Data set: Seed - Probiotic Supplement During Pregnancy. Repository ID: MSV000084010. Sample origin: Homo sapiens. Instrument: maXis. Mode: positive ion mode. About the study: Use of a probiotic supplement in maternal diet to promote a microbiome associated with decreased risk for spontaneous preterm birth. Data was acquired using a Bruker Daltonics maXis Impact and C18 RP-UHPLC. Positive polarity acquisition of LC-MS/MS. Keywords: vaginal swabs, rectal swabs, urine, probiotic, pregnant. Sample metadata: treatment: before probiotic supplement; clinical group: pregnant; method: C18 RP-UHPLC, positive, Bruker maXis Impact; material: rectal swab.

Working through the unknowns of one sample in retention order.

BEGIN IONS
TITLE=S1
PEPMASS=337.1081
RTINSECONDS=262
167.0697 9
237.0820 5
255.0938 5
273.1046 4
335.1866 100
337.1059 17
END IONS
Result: Tentative composition C20H17O5+. May be an in-source fragment. Much of the strong signal is not assigned to this ion.

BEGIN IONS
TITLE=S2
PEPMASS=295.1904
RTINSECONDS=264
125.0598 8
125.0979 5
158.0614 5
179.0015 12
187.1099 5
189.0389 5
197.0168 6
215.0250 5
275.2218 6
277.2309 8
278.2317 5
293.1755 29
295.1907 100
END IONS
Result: Tentative composition C17H27O4+. Another ion of the same compound would help confirm this.

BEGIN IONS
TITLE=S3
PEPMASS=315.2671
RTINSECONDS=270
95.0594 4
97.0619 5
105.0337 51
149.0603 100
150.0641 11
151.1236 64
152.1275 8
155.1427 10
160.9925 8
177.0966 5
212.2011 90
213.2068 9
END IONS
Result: Ion formula C17H35N2O3+; adduct and structure open. This scan alone may not settle the call.
Peak assignments: 212.2011 = C13H26NO+ (loss of C4H9NO2) | 155.1427 = C10H19O+ (loss of C7H16N2O2) | 151.1236 = C9H15N2+ (loss of C8H20O3) | 149.0603 = C9H9O2+ (loss of C8H26N2O) | 105.0337 = C7H5O+ | 95.0594 = C5H7N2+
Candidates for C17H34N2O3 [M+H]+, with the chance of each: 2-[3-(decanoylamino)propyl-dimethylazaniumyl]acetate, CCCCCCCCCC(=O)NCCC[N+](C)(C)CC(=O)[O-], p=0.48 | not listed, p=0.52

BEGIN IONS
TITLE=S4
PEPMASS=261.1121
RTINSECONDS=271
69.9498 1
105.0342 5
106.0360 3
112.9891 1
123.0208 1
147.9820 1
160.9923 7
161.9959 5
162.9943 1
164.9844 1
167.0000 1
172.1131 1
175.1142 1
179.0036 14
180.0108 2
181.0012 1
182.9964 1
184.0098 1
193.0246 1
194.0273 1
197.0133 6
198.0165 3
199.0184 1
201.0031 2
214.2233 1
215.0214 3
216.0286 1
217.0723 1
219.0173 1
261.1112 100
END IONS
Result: Tentative composition C13H18NaO4+. Another ion of the same compound would help confirm this.

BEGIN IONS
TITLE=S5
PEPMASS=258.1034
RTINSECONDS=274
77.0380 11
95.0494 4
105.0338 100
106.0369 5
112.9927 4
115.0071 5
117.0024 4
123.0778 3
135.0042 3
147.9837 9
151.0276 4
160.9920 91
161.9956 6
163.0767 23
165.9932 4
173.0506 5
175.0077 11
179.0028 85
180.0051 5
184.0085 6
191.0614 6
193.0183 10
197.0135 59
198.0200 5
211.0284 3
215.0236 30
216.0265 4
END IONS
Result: Reads as metal adduct ion.

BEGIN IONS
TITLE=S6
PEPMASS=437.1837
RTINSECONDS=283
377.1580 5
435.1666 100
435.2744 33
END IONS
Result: Ion C20H30NaO9+, likely [M+Na]+ of C20H30O9; structure open.

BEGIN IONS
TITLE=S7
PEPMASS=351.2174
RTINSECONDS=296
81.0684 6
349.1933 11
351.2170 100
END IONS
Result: Tentative composition C18H32NaO5+. This scan alone may not settle the call.

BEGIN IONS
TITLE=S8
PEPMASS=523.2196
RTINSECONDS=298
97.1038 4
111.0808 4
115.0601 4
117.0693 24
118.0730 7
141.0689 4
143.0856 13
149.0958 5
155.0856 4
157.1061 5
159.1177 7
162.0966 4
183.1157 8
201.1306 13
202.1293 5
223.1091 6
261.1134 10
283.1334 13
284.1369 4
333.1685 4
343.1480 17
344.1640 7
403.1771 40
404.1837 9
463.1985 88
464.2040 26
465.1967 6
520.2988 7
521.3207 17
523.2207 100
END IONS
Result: Ion C24H36NaO11+, likely [M+Na]+ of C24H36O11; structure open. This scan alone may not settle the call.
Peak assignments: 523.2207 = C24H36NaO11+ precursor | 343.1480 = C18H24NaO5+ (loss of C6H12O6) | 261.1134 = C15H17O4+ | 223.1091 = C14H16NaO+ | 159.1177 = C12H15+ | 155.0856 = C12H11+ | 143.0856 = C11H11+ | 111.0808 = C7H11O+

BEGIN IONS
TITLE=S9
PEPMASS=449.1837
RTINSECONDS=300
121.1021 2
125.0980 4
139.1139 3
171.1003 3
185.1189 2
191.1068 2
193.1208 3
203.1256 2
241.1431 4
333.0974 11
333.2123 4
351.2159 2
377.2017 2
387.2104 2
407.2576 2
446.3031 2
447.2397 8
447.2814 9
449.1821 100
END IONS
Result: Tentative composition C21H30NaO9+. This scan alone may not settle the call.
Peak assignments: 449.1821 = C21H30NaO9+ precursor | 333.0974 = C15H18NaO7+ (loss of C6H12O2) | 185.1189 = C10H17O3+ | 139.1139 = C9H15O+ | 125.0980 = C8H13O+ | 121.1021 = C9H13+

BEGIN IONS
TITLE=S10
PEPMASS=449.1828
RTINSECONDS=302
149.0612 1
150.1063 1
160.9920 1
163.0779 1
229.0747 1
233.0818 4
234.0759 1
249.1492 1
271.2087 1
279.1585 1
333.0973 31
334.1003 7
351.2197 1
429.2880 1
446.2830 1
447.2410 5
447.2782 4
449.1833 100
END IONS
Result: Tentative composition C21H30NaO9+. This scan alone may not settle the call.
Peak assignments: 449.1833 = C21H30NaO9+ precursor | 333.0973 = C15H18NaO7+ (loss of C6H12O2) | 233.0818 = C13H13O4+

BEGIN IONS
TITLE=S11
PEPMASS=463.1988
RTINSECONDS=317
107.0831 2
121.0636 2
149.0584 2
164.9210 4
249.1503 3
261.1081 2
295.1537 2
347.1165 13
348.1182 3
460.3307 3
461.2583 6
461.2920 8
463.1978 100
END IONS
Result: Tentative composition C22H32NaO9+. This scan alone may not settle the call.

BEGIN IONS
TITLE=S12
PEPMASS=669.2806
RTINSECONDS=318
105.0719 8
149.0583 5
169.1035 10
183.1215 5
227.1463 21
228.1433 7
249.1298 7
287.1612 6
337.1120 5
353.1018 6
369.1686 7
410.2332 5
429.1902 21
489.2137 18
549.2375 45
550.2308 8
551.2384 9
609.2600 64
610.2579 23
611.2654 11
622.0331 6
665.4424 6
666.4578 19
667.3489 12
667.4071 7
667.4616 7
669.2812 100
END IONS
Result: Tentative composition C30H46NaO15+. This scan alone may not settle the call.
Peak assignments: 669.2812 = C30H46NaO15+ precursor | 489.2137 = C24H34NaO9+ (loss of C6H12O6) | 429.1902 = C22H30NaO7+ | 369.1686 = C20H26NaO5+ | 287.1612 = C16H24NaO3+ | 249.1298 = C18H17O+ | 105.0719 = C8H9+

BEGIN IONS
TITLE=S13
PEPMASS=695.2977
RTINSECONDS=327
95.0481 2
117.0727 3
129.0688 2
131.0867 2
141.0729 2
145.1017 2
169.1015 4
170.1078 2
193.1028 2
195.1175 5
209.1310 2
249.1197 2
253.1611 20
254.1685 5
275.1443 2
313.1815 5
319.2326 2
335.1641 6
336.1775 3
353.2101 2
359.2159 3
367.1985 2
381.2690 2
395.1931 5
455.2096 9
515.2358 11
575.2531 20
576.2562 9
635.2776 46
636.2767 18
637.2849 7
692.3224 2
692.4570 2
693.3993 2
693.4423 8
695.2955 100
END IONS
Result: Mass differences fit C2H4O2 to 635.2776, C6H12O6 to 515.2358. No formula scored well. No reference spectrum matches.

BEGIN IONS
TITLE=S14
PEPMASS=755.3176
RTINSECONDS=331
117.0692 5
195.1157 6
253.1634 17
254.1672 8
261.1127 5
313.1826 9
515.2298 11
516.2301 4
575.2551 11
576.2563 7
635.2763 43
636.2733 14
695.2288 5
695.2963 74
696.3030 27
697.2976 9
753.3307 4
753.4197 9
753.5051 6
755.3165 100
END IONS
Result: Mass differences fit C2H4O2 to 695.2963, C6H12O6 to 575.2551. No formula scored well. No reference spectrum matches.

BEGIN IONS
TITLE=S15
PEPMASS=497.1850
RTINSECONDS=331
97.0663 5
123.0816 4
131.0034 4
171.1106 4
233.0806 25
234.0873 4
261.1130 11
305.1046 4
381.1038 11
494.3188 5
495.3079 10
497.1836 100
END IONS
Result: Tentative composition C25H30NaO9+. This scan alone may not settle the call.
Peak assignments: 497.1836 = C25H30NaO9+ precursor | 305.1046 = C16H17O6+ (loss of C9H13NaO3) | 123.0816 = C8H11O+ | 97.0663 = C6H9O+

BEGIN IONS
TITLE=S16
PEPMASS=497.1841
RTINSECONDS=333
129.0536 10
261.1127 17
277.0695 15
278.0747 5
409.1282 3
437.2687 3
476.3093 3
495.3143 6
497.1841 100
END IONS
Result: Ion C25H30NaO9+, likely [M+Na]+ of C25H30O9; structure open. Likely class: Benzene and substituted derivatives. This scan alone may not settle the call.
